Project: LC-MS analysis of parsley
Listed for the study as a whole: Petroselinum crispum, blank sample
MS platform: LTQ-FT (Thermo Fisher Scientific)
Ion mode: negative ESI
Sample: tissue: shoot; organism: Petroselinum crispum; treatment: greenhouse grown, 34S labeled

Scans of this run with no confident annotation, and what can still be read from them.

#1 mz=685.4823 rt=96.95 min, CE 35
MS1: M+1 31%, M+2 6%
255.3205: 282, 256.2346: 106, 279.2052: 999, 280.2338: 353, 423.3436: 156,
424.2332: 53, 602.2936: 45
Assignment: The ion is C38H70O8P-. This scan alone may not settle the call. Some main peaks are unassigned, so the spectrum may be mixed.

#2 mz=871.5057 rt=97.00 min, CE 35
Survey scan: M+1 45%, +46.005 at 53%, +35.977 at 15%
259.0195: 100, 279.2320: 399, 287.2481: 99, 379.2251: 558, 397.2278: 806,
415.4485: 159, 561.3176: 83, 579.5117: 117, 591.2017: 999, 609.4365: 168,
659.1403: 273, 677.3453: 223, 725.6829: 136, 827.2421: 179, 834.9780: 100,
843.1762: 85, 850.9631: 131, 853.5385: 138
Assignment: Tentative composition C45H75O16-. This ion alone may not settle the call. Some main peaks are unassigned, so the spectrum may be mixed.

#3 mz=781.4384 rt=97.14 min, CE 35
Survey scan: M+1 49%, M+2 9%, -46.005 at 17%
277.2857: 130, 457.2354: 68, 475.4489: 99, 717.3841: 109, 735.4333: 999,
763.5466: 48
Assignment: Assigned ions: 735.4333 C40H63O12-, 717.3841 C39H57O12-. Tentative composition C41H65O14-.

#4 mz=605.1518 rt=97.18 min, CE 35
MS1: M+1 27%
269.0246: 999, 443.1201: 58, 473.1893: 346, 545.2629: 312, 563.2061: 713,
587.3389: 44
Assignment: Tentative composition C28H29O15-. Some main peaks are unassigned, so the spectrum may be mixed.

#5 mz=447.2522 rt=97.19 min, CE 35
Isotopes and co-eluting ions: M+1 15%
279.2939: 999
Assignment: The ion is C22H40O7P-. This scan alone may not settle the call. Some main peaks are unassigned, so the spectrum may be mixed.

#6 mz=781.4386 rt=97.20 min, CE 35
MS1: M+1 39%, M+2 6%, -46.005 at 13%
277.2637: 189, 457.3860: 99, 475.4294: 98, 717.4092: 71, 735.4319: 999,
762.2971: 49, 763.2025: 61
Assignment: Main product ions: 735.4319 C40H63O12-, 457.3860 C34H49-. Tentative composition C41H65O14-.

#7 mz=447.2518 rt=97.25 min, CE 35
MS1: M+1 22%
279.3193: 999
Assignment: The ion is C22H40O7P-. This scan alone may not settle the call. Some main peaks are unassigned, so the spectrum may be mixed.

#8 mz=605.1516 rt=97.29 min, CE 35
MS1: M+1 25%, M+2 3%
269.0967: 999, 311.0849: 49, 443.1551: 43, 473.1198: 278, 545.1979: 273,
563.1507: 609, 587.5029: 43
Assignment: The ion is C28H29O15-. This scan alone may not settle the call.

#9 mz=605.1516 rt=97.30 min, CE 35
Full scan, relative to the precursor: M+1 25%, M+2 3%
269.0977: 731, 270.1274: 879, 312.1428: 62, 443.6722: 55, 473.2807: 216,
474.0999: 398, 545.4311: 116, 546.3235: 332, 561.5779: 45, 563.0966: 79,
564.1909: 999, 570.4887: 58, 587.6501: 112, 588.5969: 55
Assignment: Tentative composition C28H29O15-.

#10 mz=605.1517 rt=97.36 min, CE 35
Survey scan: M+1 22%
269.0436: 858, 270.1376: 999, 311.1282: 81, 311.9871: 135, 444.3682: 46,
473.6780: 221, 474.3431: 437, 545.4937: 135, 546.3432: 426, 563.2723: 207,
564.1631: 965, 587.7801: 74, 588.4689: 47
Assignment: The ion is C28H29O15-. This scan alone may not settle the call. Some main peaks are unassigned, so the spectrum may be mixed.

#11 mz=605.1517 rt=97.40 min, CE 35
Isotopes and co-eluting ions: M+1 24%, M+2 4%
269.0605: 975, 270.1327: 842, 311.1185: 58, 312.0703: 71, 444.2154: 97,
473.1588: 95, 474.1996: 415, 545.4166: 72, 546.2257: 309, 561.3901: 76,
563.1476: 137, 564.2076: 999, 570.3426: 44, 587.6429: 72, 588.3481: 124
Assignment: The ion is C28H29O15-. This scan alone may not settle the call. Some main peaks are unassigned, so the spectrum may be mixed.

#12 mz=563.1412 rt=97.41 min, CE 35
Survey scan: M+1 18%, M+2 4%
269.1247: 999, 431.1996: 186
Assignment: Tentative composition C26H27O14-. This scan alone may not settle the call.

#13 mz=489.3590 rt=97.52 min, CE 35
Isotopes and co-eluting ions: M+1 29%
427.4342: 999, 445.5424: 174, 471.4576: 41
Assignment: The ion is C30H49O5-. This scan alone may not settle the call. Some main peaks are unassigned, so the spectrum may be mixed.

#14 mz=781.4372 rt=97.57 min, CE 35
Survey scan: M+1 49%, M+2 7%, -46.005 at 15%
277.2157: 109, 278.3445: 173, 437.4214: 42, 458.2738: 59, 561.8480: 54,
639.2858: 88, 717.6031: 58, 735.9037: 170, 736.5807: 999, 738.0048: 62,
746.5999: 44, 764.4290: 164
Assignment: The ion is C41H65O14-. This scan alone may not settle the call. Some main peaks are unassigned, so the spectrum may be mixed.

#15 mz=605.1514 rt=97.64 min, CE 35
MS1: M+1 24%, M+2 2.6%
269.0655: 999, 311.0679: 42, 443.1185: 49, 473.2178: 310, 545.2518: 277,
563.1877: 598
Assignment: The ion is C28H29O15-. This scan alone may not settle the call. Some main peaks are unassigned, so the spectrum may be mixed.

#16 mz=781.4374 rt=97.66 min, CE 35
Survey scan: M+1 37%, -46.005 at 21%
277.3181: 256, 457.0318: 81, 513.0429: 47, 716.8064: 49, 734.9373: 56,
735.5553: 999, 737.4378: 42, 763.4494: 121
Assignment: The ion is C41H65O14-. This scan alone may not settle the call. Some main peaks are unassigned, so the spectrum may be mixed.

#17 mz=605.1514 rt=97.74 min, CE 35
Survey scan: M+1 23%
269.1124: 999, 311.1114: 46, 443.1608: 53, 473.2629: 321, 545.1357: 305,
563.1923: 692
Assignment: The ion is C28H29O15-. This scan alone may not settle the call. Some main peaks are unassigned, so the spectrum may be mixed.

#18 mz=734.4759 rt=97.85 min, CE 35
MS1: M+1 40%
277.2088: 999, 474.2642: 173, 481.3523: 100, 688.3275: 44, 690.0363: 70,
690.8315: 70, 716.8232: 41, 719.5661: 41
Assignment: Tentatively the lipid PE 36:6 (C41H70NO8P, [M-H]-).

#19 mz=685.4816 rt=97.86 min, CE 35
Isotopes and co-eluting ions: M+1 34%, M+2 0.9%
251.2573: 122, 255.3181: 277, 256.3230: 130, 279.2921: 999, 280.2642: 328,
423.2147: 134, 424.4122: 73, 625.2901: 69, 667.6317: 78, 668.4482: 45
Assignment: The ion is C38H70O8P-. This scan alone may not settle the call. Some main peaks are unassigned, so the spectrum may be mixed.

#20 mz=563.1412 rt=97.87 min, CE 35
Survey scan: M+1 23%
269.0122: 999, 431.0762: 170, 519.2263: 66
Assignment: Tentative composition C26H27O14-. This scan alone may not settle the call. Some main peaks are unassigned, so the spectrum may be mixed.

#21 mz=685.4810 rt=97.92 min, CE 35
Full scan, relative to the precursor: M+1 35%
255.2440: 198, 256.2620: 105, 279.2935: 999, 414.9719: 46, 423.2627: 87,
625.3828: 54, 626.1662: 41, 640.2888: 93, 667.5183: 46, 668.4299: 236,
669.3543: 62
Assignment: The ion is C38H70O8P-. This scan alone may not settle the call. Some main peaks are unassigned, so the spectrum may be mixed.

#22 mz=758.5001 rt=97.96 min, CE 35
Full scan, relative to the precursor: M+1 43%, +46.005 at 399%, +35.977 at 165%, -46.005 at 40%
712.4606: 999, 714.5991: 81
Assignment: Ranked ion formulas (unconfirmed): C47H68NO7- (60% of fragment height). Mass differences fit C2H6O to 712.4606.

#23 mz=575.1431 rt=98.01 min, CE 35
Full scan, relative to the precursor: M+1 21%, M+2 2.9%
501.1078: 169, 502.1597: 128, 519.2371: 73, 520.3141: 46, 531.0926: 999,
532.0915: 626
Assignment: Ranked ion formulas (unconfirmed): C34H24FN2O4S- (60% of fragment height).

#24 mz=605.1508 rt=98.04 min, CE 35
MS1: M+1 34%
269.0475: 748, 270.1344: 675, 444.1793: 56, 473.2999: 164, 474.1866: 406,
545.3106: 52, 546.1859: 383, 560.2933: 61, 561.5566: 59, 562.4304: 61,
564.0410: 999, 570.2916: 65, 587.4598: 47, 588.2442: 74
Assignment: The ion is C28H29O15-. This scan alone may not settle the call. Some main peaks are unassigned, so the spectrum may be mixed.

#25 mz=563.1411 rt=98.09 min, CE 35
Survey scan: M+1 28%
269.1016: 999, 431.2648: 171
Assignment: The ion is C26H27O14-. This scan alone may not settle the call.
